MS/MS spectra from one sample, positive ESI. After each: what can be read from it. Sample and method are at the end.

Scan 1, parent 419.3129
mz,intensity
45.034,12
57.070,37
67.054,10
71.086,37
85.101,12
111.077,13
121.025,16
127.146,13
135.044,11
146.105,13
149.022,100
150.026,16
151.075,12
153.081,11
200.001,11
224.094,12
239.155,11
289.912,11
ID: Ion C26H43O4+, likely [M+H]+ of C26H42O4; structure open. Likely class: Benzene and substituted derivatives. Elutes at 23.8 min.
Possible structures for C26H42O4 [M+H]+ (probability): Diisononyl phthalate, CC(C)CCCCCCOC(=O)c1ccccc1C(=O)OCCCCCCC(C)C (0.26); Octyl decyl phthalate, CCCCCCCCCCOC(=O)c1ccccc1C(=O)OCCCCCCCC (0.06); Dinonyl phthalate, CCCCCCCCCOC(=O)c1ccccc1C(=O)OCCCCCCCCC (0.05); other (0.63)
Assigned peaks: 151.075 = C9H11O2+; 149.022 = C8H5O3+; 135.044 = C8H7O2+; 85.101 = C6H13+; 71.086 = C5H11+; 67.054 = C5H7+; 57.070 = C4H9+; 45.034 = C2H5O+

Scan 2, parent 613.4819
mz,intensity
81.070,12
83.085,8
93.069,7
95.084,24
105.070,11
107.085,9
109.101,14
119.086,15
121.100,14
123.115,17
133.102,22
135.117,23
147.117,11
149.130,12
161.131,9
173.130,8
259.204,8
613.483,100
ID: The ion is C39H65O5+. This scan alone may not settle the call. Elutes at 23.8 min.

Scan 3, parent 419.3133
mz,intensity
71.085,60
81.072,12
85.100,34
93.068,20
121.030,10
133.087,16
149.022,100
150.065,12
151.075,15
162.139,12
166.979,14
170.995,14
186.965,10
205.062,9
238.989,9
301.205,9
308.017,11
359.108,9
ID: Ion C26H43O4+, likely [M+H]+ of C26H42O4; structure open. Likely class: Benzene and substituted derivatives. Elutes at 23.8 min.
Assigned peaks: 162.139 = C12H18+•; 151.075 = C9H11O2+; 149.022 = C8H5O3+; 85.100 = C6H13+; 71.085 = C5H11+

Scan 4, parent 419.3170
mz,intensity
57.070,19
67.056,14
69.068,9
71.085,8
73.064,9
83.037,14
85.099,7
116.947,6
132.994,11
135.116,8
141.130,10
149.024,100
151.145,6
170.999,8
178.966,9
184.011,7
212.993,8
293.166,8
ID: Fragments with one fitting formula: 135.116 C10H15+, 71.085 C5H11+, 57.070 C4H9+. No formula scored well. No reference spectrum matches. Elutes at 23.8 min.

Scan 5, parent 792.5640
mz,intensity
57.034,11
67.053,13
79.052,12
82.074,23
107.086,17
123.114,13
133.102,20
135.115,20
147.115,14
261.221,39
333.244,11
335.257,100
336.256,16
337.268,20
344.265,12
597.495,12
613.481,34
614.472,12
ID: Fragments with one fitting formula: 107.086 C8H11+, 57.034 C3H5O+. No formula scored well. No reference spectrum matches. Elutes at 23.9 min.

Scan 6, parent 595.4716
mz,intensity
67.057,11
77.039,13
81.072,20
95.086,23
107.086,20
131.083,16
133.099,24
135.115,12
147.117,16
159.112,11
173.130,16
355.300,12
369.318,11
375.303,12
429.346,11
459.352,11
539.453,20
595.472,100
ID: The ion is C39H63O4+. This scan alone may not settle the call. Elutes at 23.9 min.

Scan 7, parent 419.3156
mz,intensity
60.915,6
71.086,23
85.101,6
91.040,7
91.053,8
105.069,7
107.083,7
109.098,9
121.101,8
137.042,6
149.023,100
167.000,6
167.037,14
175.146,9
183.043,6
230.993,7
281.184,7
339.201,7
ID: Tentative composition C26H43O4+. Likely class: Benzene and substituted derivatives. Elutes at 23.9 min.
Possible structures for C26H42O4 [M+H]+ (probability): Diisononyl phthalate, CC(C)CCCCCCOC(=O)c1ccccc1C(=O)OCCCCCCC(C)C (0.07); Octyl decyl phthalate, CCCCCCCCCCOC(=O)c1ccccc1C(=O)OCCCCCCCC (0.03); other (0.90)
Assigned peaks: 149.023 = C8H5O3+; 121.101 = C9H13+; 105.069 = C8H9+; 91.053 = C7H7+; 85.101 = C6H13+; 71.086 = C5H11+

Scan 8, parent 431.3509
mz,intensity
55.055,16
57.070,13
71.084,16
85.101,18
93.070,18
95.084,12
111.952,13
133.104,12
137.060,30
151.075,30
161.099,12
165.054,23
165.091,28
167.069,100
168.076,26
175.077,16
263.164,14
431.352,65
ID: Tentative composition C28H47O3+. Elutes at 23.9 min.
Assigned peaks: 431.352 = precursor; 263.164 = C16H23O3+; 167.069 = C9H11O3+; 165.091 = C10H13O2+; 165.054 = C9H9O3+; 151.075 = C9H11O2+; 137.060 = C8H9O2+; 93.070 = C7H9+; 85.101 = C6H13+; 57.070 = C4H9+

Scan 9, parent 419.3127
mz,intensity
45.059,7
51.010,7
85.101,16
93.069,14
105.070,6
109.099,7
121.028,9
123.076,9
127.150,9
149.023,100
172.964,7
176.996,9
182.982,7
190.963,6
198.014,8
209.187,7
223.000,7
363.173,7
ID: Ion C26H43O4+, likely [M+H]+ of C26H42O4; structure open. Likely class: Benzene and substituted derivatives. Elutes at 24.0 min.
Possible structures for C26H42O4 [M+H]+ (probability): Diisononyl phthalate, CC(C)CCCCCCOC(=O)c1ccccc1C(=O)OCCCCCCC(C)C (0.07); Octyl decyl phthalate, CCCCCCCCCCOC(=O)c1ccccc1C(=O)OCCCCCCCC (0.05); 2-octadecoxycarbonylbenzoic acid, CCCCCCCCCCCCCCCCCCOC(=O)c1ccccc1C(=O)O (0.04); Dinonyl phthalate, CCCCCCCCCOC(=O)c1ccccc1C(=O)OCCCCCCCCC (0.03); other (0.81)
Assigned peaks: 149.023 = C8H5O3+; 121.028 = C7H5O2+; 105.070 = C8H9+; 85.101 = C6H13+

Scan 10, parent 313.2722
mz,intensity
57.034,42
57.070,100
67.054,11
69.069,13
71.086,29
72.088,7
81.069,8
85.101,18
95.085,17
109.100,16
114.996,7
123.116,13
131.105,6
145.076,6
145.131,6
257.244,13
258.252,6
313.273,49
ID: Likely the lipid MG 16:0 (C19H38O4, [M+H-H2O]+). Elutes at 24.0 min.
Assigned peaks: 313.273 = precursor; 123.116 = C9H15+; 95.085 = C7H11+; 85.101 = C6H13+; 81.069 = C6H9+; 71.086 = C5H11+; 67.054 = C5H7+; 57.070 = C4H9+; 57.034 = C3H5O+

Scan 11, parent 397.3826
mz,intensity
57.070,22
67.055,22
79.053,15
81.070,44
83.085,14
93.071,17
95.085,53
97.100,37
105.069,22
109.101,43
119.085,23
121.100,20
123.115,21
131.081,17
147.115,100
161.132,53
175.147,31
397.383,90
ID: Tentative composition C29H49+. Elutes at 24.1 min.
Assigned peaks: 397.383 = precursor; 175.147 = C13H19+; 161.132 = C12H17+; 121.100 = C9H13+; 119.085 = C9H11+; 109.101 = C8H13+; 105.069 = C8H9+; 95.085 = C7H11+; 83.085 = C6H11+; 81.070 = C6H9+; 79.053 = C6H7+; 67.055 = C5H7+; 57.070 = C4H9+

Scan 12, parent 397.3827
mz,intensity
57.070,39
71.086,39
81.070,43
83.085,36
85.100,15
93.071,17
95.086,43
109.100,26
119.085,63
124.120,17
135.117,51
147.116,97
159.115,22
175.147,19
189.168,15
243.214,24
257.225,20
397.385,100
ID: Ranked ion formulas (unconfirmed): C29H49+ (69% of fragment height). Assuming C29H49+: assigned ions: 257.225 C19H29+, 175.147 C13H19+, 159.115 C12H15+, 147.116 C11H15+, 135.117 C10H15+, 119.085 C9H11+, 109.100 C8H13+, 95.086 C7H11+, 85.100 C6H13+, 83.085 C6H11+, 81.070 C6H9+, 71.086 C5H11+, 57.070 C4H9+. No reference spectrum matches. Elutes at 24.1 min.

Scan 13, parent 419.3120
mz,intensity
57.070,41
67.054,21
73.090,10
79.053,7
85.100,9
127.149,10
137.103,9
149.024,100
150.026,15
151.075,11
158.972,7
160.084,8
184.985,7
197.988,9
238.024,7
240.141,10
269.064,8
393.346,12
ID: The ion is C26H43O4+. This scan alone may not settle the call. Elutes at 24.1 min.

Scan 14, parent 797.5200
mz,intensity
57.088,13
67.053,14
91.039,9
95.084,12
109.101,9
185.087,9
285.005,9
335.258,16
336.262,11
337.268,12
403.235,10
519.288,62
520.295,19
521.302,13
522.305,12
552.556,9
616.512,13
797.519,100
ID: Fragments with one fitting formula: 109.101 C8H13+, 91.039 C3H7O3+. No formula scored well. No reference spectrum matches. Elutes at 24.1 min.

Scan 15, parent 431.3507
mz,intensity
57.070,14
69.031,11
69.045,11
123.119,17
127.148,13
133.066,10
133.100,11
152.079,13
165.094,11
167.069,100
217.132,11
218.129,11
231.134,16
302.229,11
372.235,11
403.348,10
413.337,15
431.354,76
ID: Fragments with one fitting formula: 133.100 C10H13+, 127.148 C9H19+, 69.045 C3H5N2+, 57.070 C4H9+. No formula scored well. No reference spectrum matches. Elutes at 24.2 min.

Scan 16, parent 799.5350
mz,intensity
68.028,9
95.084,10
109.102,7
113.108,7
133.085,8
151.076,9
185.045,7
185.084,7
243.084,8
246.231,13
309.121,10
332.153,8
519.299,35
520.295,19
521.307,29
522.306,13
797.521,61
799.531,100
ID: Fragments with one fitting formula: 113.108 C6H13N2+. No formula scored well. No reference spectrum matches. Elutes at 24.2 min.

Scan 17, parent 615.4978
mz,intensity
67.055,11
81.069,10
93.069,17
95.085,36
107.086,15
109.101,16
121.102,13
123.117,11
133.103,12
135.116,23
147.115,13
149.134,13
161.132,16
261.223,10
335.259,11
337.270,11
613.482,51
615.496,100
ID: Tentative composition C39H67O5+. Elutes at 24.2 min.
Assigned peaks: 615.496 = precursor; 335.259 = C21H35O3+; 161.132 = C12H17+; 135.116 = C10H15+; 123.117 = C9H15+; 121.102 = C9H13+; 109.101 = C8H13+; 107.086 = C8H11+; 95.085 = C7H11+; 93.069 = C7H9+; 81.069 = C6H9+

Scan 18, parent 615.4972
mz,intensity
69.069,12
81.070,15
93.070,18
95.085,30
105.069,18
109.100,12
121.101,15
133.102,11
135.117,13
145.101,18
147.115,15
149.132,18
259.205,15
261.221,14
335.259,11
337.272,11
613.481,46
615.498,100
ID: Tentative composition C39H67O5+. Elutes at 24.2 min.
Assigned peaks: 615.498 = precursor; 337.272 = C21H37O3+; 261.221 = C18H29O+; 259.205 = C18H27O+; 149.132 = C11H17+; 145.101 = C11H13+; 135.117 = C10H15+; 133.102 = C10H13+; 121.101 = C9H13+; 109.100 = C8H13+; 105.069 = C8H9+; 95.085 = C7H11+; 93.070 = C7H9+; 81.070 = C6H9+; 69.069 = C5H9+

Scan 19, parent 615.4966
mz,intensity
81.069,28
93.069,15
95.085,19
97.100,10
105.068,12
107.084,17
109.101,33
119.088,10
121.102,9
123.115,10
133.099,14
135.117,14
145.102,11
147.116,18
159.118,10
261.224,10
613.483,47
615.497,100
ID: The ion is C39H67O5+. Likely class: Glycerolipids. Elutes at 24.2 min.
Assigned peaks: 615.497 = precursor; 147.116 = C11H15+; 135.117 = C10H15+; 121.102 = C9H13+; 109.101 = C8H13+; 107.084 = C8H11+; 97.100 = C7H13+; 95.085 = C7H11+; 93.069 = C7H9+; 81.069 = C6H9+

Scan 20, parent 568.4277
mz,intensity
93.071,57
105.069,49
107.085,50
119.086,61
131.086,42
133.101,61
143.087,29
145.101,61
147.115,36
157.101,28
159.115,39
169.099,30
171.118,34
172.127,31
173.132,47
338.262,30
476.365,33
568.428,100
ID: Fragments with one fitting formula: 173.132 C13H17+, 157.101 C12H13+, 145.101 C11H13+, 133.101 C10H13+, 131.086 C10H11+, 119.086 C9H11+, 107.085 C8H11+. No formula scored well. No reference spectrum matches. Elutes at 24.3 min.

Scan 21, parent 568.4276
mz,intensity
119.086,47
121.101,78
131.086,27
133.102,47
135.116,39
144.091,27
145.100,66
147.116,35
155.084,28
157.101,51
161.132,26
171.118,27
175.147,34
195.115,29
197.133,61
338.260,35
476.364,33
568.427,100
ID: Fragments with one fitting formula: 161.132 C12H17+, 157.101 C12H13+, 147.116 C11H15+, 145.100 C11H13+, 135.116 C10H15+, 121.101 C9H13+, 119.086 C9H11+. No formula scored well. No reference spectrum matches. Elutes at 24.3 min.

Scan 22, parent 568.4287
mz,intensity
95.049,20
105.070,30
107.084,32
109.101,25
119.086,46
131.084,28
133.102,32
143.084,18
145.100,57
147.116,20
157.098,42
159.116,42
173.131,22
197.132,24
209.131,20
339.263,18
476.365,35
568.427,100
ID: Fragments with one fitting formula: 173.131 C13H17+, 159.116 C12H15+, 147.116 C11H15+, 145.100 C11H13+, 119.086 C9H11+, 109.101 C8H13+, 105.070 C8H9+, 95.049 C6H7O+. No formula scored well. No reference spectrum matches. Elutes at 24.3 min.

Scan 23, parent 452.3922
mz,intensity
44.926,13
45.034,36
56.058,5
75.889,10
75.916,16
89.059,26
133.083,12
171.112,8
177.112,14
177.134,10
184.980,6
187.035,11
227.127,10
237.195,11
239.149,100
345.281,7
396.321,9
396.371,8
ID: Tentative composition C24H54NO6+. This scan alone may not settle the call. Elutes at 24.3 min.
Possible structures for C24H50O6 [M+NH4]+ (probability): CCCCCCCCCCCCCCOCCOCCOCCOCCOCCO (0.27); CCCCCCCCOCCOCCOCCOCCOCCOCCCCCC (0.06); other (0.67)
Assigned peaks: 239.149 = C10H23O6+; 45.034 = C2H5O+

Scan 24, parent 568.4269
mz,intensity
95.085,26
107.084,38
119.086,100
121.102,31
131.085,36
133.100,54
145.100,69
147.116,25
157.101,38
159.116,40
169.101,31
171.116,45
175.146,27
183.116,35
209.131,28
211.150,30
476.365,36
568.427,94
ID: Fragments with one fitting formula: 171.116 C13H15+, 169.101 C13H13+, 159.116 C12H15+, 157.101 C12H13+, 147.116 C11H15+, 145.100 C11H13+, 131.085 C10H11+, 119.086 C9H11+, 95.085 C7H11+. No formula scored well. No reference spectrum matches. Elutes at 24.4 min.

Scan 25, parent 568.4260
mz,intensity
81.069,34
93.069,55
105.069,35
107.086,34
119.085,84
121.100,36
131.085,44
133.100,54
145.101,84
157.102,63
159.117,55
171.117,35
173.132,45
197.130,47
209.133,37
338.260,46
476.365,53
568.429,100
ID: Fragments with one fitting formula: 173.132 C13H17+, 159.117 C12H15+, 145.101 C11H13+, 131.085 C10H11+, 119.085 C9H11+, 107.086 C8H11+, 105.069 C8H9+, 93.069 C7H9+, 81.069 C6H9+. No formula scored well. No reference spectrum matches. Elutes at 24.4 min.

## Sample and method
Sample origin: Nepenthes x ventrata
Instrument: Bruker Daltonics maXis series
Study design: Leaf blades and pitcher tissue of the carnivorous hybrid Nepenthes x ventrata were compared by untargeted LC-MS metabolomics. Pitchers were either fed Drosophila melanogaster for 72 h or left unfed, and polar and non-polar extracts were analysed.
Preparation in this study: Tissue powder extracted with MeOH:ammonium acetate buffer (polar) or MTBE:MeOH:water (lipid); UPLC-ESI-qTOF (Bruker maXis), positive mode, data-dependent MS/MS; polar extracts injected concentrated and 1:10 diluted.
Run details: method: concentrated injection, positive mode; time: 72 h; extract: polar (methanol buffer); material: pitcher tissue; treatment: fed Drosophila melanogaster
Title: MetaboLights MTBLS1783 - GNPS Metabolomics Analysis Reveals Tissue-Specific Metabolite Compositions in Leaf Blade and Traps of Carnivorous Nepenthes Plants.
